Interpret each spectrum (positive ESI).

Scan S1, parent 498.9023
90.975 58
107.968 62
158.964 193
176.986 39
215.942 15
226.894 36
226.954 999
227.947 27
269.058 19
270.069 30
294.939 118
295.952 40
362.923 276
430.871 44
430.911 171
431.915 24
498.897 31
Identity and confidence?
Likely inorganic or metal-containing ion. (p = 0.80). Retention time: 595 s.

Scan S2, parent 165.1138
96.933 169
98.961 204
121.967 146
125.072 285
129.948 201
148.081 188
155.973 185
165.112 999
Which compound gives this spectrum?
Ion formula probably C8H13N4+. A better scan would help confirm this. Some main peaks are unassigned, so the spectrum may be mixed. Retention time: 597 s.

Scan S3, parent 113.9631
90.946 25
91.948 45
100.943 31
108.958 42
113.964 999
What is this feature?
Probably not a sample metabolite as such: iron adduct ion, FeC2H4NO+. A better scan would help confirm this. (p = 0.94). Retention time: 600 s.

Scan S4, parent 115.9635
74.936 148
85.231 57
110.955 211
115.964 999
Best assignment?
Likely inorganic or metal-containing ion. A better scan would help confirm this. (p = 0.78). Retention time: 597 s.

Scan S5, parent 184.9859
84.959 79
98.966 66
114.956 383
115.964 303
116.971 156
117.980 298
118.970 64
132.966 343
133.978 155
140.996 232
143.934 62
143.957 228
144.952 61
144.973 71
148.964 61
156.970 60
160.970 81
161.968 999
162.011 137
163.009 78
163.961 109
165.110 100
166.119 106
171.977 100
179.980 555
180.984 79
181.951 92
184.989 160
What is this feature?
Likely inorganic or metal-containing ion. (p = 0.80). Retention time: 598 s.

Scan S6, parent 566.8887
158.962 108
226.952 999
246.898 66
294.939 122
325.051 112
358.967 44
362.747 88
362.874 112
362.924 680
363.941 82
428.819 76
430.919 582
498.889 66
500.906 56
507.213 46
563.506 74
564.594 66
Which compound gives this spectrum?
Likely inorganic or metal-containing ion. (p = 0.80). Retention time: 595 s.

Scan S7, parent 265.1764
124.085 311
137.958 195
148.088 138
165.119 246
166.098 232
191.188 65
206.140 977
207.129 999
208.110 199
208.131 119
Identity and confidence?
Ion formula probably C12H21N6O+. This ion alone may not settle the call. Retention time: 597 s.

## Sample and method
Organism: Staphylococcus aureus
Acquired on: maXis
Material: bacterial isolate extract
Clinical group: atopic dermatitis
Extract: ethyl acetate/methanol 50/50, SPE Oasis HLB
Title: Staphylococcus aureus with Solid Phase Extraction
